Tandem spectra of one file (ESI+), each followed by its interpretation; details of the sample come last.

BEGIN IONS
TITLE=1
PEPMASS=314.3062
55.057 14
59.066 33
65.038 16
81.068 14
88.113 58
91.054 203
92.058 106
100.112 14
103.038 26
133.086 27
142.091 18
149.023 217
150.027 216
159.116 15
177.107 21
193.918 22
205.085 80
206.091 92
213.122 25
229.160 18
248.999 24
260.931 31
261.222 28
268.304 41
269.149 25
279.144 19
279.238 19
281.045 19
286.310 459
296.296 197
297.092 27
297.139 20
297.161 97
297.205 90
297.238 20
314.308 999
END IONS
C19H40NO2+; most likely C19H39NO2 as [M+H]+. No structure assigned. (p = 0.78). Elutes at 172 s.
Peak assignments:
- 88.113 = C5H14N+
- 91.054 = C7H7+
- 286.310 = C18H40NO+ loss of CO
- 296.296 = C19H38NO+ loss of H2O
- 314.308 = C19H40NO2+ precursor
Structure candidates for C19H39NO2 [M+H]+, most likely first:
- 0.15 N-(1-hydroxyoctadecan-2-yl)formamide, CCCCCCCCCCCCCCCCC(CO)NC=O
- 0.85 other

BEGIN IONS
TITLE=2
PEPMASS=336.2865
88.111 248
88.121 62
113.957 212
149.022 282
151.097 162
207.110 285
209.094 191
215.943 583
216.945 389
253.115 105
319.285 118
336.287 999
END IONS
Ion formula C19H39NNaO2+; adduct and structure open. This ion alone may not settle the call. Elutes at 175 s.

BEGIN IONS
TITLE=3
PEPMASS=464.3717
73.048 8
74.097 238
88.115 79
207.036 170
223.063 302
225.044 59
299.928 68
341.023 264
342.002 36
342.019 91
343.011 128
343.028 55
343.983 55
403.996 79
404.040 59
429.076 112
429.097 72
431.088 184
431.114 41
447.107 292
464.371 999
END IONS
Likely siloxane background ion. This scan alone may not settle the call. (p = 0.92). Elutes at 203 s.

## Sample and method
Study design: Study of how chronic exercise training and an acute exercise session affect metabolic risk factors and adipose tissue in overweight adults. Adipose tissue was sampled before and one hour after a 1 h exercise session. Pooled plasma, lipid standards and experiment pools serve as controls.
Material: lipid standards
Run type: standard
Method: QTOF positive mode
Title: Metabolomics Workbench ST000777 - GNPS - Metabolic Adaptations to Chronic and Acute Exercise in Overweight Adults (ATX-Study) preliminary data
